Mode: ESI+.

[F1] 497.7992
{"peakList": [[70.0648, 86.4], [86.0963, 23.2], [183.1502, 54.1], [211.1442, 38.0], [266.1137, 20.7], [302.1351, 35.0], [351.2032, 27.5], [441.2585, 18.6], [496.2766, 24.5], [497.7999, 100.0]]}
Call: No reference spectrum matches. No confident formula. Fragments with one fitting formula: 86.0963 C5H12N+, 70.0648 C4H8N+. RT 247 s.

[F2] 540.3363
{"peakList": [[70.0649, 53.9, "C4H8N+"], [86.0962, 28.4, "C5H12N+"], [98.0595, 14.9, "C5H8NO+"], [126.0557, 13.7, "C6H8NO2+"], [183.1493, 41.8, "C10H19N2O+"], [195.1128, 7.2, "C10H15N2O2+"], [211.1447, 36.6, "C11H19N2O2+"], [330.2035, 19.3], [427.2556, 15.7, "C20H35N4O6+ (C6H11NO lost)"], [540.3395, 100.0, "C26H46N5O7+ precursor"]]}
Call: [M+H]+ of C26H45N5O7; a weak lead is CCC(C)C(N)C(=O)N1CCCC1C(=O)N1CCCC1C(=O)NC(CC(C)C)C(=O)NC(C(=O)O)C(C)O or something close to it. RT 266 s.
Possible structures for C26H45N5O7 [M+H]+ (probability): 28% CCC(C)C(N)C(=O)N1CCCC1C(=O)N1CCCC1C(=O)NC(CC(C)C)C(=O)NC(C(=O)O)C(C)O | 3% CCC(C)C(N)C(=O)N1CCCC1C(=O)N1CCCC1C(=O)NC(C(=O)NC(C(=O)O)C(C)O)C(C)CC (in silico) | 3% CC(C)CC(N)C(=O)N1CCCC1C(=O)N1CCCC1C(=O)NC(CC(C)C)C(=O)NC(C(=O)O)C(C)O (in silico) | 66% not listed

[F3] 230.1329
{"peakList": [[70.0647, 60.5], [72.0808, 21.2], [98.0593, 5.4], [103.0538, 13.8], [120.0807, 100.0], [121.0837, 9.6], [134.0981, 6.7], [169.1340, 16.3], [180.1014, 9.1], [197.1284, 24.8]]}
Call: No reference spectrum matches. No confident formula. Fragments with one fitting formula: 72.0808 C4H10N+, 70.0647 C4H8N+. RT 270 s.

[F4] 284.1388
{"peakList": [[130.0651, 100.0, "C9H8N+ (C7H10N2O2 lost)"], [131.0685, 12.7], [132.0814, 3.7], [170.0601, 3.6], [284.1400, 28.7, "C16H18N3O2+ precursor"]]}
Call: [M+H]+ of C16H17N3O2; probably cyclo(L-Trp-L-Pro), O=C1NC(Cc2c[nH]c3ccccc23)C(=O)N2CCCC12 or a near isomer. RT 293 s.
Possible structures for C16H17N3O2 [M+H]+ (probability): 79% cyclo(L-Trp-L-Pro), O=C1NC(Cc2c[nH]c3ccccc23)C(=O)N2CCCC12 | 21% not listed

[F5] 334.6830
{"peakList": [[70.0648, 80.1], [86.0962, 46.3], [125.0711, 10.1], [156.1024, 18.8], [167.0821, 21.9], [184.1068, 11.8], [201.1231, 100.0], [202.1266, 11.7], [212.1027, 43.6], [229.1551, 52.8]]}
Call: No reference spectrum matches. No confident formula. Fragments with one fitting formula: 125.0711 C6H9N2O+, 86.0962 C5H12N+, 70.0648 C4H8N+. RT 303 s.

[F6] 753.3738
{"peakList": [[70.0648, 47.2, "C4H8N+"], [115.0866, 40.4, "C5H11N2O+"], [198.1237, 20.6, "C9H16N3O2+"], [212.1031, 19.9, "C9H14N3O3+"], [226.1188, 100.0, "C10H16N3O3+"], [229.1547, 45.8, "C11H21N2O3+"], [355.1617, 34.0], [472.2403, 39.6, "C20H34N5O8+"], [636.2993, 21.3], [753.3776, 79.6, "C33H53N8O12+ precursor"]]}
Call: C33H53N8O12+; most likely C33H52N8O12 as [M+H]+. No structure assigned. RT 309 s.

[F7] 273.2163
{"peakList": [[70.0641, 5.0, "C4H8N+"], [84.0804, 100.0, "C5H10N+ (C9H19NO3 lost)"], [129.1019, 38.5, "C6H13N2O+ (C8H16O2 lost)"], [130.0862, 24.3, "C6H12NO2+ (C8H17NO lost)"], [147.1126, 19.9, "C6H15N2O2+ (C8H14O lost)"], [273.2170, 94.3, "C14H29N2O3+ precursor"]]}
Call: Tentatively Lys-C8:0, CCCCCCCC(=O)NC(CCCCN)C(=O)O (C14H28N2O3, [M+H]+). RT 309 s.
Possible structures for C14H28N2O3 [M+H]+ (probability): 61% Lys-C8:0, CCCCCCCC(=O)NC(CCCCN)C(=O)O | 10% N(6)-(Octanoyl)lysine, CCCCCCCC(=O)NCCCCC(N)C(=O)O | 29% not listed

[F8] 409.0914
{"peakList": [[86.0596, 16.7, "C4H8NO+"], [104.0260, 11.8, "C4H7ClN+"], [110.0238, 11.1, "C5H4NO2+"], [114.0549, 16.5, "C5H8NO2+"], [152.0702, 15.2, "C8H10NO2+"], [278.0349, 15.0, "C11H14Cl2NO3+ (C5H9NO3 lost)"], [296.0450, 100.0, "C11H16Cl2NO4+ (C5H7NO2 lost)"], [297.0484, 11.6], [298.0421, 32.4], [409.0924, 15.6, "C16H23Cl2N2O6+ precursor"]]}
Call: C16H23Cl2N2O6+; most likely C16H22Cl2N2O6 as [M+H]+. No structure assigned. RT 311 s.
Possible structures for C16H22Cl2N2O6 [M+H]+ (probability): 18% CC(=O)NC(C)C(=O)NC1C2CC(O)CC(O)=C2C(=O)OC1(C)C(Cl)Cl (in silico) | 82% not listed

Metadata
Organism or sample type: Burkholderia thailandensis
Mass spectrometer: impact II
Preparation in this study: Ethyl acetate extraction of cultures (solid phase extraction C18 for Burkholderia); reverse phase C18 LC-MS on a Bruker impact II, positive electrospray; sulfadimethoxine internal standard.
This injection: material: bacterial culture extract; extract: ethyl acetate (100%)
